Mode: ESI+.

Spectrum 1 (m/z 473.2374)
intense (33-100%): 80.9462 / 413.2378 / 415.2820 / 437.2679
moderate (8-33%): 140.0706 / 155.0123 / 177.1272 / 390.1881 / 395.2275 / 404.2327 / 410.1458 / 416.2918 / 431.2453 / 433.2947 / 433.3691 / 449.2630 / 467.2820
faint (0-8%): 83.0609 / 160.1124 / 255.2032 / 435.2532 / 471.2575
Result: By mass alone: 160.1124 C11H14N+, 83.0609 C4H7N2+. No confident formula. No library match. Retention time: 6.0 min.

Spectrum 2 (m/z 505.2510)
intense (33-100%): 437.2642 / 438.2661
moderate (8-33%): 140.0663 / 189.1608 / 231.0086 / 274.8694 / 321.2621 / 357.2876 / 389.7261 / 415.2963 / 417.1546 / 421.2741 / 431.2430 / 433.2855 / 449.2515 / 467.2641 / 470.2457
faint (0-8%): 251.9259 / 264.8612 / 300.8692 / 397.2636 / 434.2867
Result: Tentative composition C25H37N4O5S+. This scan alone may not settle the call. Some main peaks are unassigned, so the spectrum may be mixed. Retention time: 6.0 min.

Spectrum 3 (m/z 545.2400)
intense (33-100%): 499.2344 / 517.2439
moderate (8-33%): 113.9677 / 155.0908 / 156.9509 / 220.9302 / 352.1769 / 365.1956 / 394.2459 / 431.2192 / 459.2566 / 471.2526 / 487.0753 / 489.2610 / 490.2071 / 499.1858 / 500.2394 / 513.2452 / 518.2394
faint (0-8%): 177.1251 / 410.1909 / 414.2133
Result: Neutral losses: CO to 517.2439, CH2O2 to 499.2344. No confident formula. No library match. Retention time: 6.0 min.

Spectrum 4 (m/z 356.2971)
intense (33-100%): 93.0696 [C7H9+] / 95.0851 [C7H11+] / 105.0696 [C8H9+] / 107.0851 [C8H11+] / 109.1003 [C8H13+] / 119.0856 [C9H11+] / 121.1009 [C9H13+] / 133.1018 [C10H13+] / 135.1169 [C10H15+] / 147.1169 [C11H15+] / 161.1316 [C12H17+] / 175.1497 / 201.1622 / 215.1788 [C16H23+] / 221.1562 / 247.1672
moderate (8-33%): 81.0695 [C6H9+] / 149.1331 [C11H17+] / 187.1502 / 229.1922 / 235.1676 / 243.2123
Result: Tentative composition C24H38NO+. This scan alone may not settle the call. (p = 0.77). Retention time: 6.1 min.

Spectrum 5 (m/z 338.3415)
intense (33-100%): 81.0698 [C6H9+] / 83.0853 [C6H11+] / 86.0597 [C4H8NO+] / 93.0693 [C7H9+] / 95.0860 [C7H11+] / 97.1015 [C7H13+] / 100.0772 / 107.0846 [C8H11+] / 109.1030 / 111.0802 [C7H11O+] / 111.1172 [C8H15+] / 114.0906 [C6H12NO+] / 121.1027 / 128.1064 [C7H14NO+] / 135.1142 / 139.1121 [C9H15O+] / 303.3053 [C22H39+ (loss of H2O + NH3)]
moderate (8-33%): 85.1004 [C6H13+] / 97.0660 / 149.1324 [C11H17+] / 198.1825 / 321.3125
Result: Likely formula C22H43NO ([M+H]+, ion C22H44NO+). Class: Fatty Acyls. (p = 0.93). Retention time: 6.1 min.

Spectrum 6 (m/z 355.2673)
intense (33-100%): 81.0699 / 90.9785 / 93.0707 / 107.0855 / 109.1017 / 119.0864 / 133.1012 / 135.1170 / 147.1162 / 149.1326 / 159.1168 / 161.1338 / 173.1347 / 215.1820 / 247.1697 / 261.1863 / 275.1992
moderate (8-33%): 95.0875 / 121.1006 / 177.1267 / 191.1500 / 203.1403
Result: By mass alone: 149.1326 C11H17+, 147.1162 C11H15+, 135.1170 C10H15+, 133.1012 C10H13+, 121.1006 C9H13+, 119.0864 C9H11+, 109.1017 C8H13+, 107.0855 C8H11+, 93.0707 C7H9+, 81.0699 C6H9+. Candidate ion formulas, none certain: C21H39O2S+ (63% of fragment height). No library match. Retention time: 6.1 min.

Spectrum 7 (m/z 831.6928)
intense (33-100%): 184.0721 [C9H12O4+•]
moderate (8-33%): 185.0775 / 200.9525 / 226.9523
faint (0-8%): 90.9764 / 104.1053 / 158.9641 / 216.9196 / 216.9454 / 274.2440 / 336.9244 / 352.9012 / 354.9245 / 545.3279 / 567.4717 / 814.6823
Result: Tentative composition C47H96N2O7P+. (p = 0.74). Retention time: 6.4 min.

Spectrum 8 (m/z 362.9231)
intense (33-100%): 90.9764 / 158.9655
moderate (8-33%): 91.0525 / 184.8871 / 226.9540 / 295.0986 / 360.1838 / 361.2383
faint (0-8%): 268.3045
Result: Reads as inorganic or metal-containing ion. (p = 0.80). Retention time: 6.4 min.

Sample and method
Instrument: maXis
Sample metadata: run type: medium control; medium: fecal culture medium with bile salts; method: polar C18 reverse phase, positive ESI, maXis Q-ToF; strain: Propionibacterium propionicum F0230; time: 72 h anaerobic incubation; extract: methanol
Study: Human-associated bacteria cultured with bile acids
